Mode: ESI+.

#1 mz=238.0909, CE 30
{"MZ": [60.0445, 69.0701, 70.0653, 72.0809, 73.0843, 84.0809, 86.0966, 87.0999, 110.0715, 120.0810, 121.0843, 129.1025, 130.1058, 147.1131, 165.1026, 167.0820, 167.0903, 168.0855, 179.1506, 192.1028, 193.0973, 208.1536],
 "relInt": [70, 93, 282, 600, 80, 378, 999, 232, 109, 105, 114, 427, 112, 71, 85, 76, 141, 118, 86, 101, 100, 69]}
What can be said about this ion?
Ion formula probably C11H13N2O4+. What was isolated is the M+1 isotope of that ion.

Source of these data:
Source: Bacteroides uniformis
Instrument: Thermo Orbitrap Exploris 480
Study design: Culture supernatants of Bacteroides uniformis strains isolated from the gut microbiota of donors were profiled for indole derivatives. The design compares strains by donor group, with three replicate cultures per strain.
Medium: tryptic soy broth
Strain: strain B1
Material: culture supernatant
Sample: sample source: Human gut bacteria; condition: Control
Project: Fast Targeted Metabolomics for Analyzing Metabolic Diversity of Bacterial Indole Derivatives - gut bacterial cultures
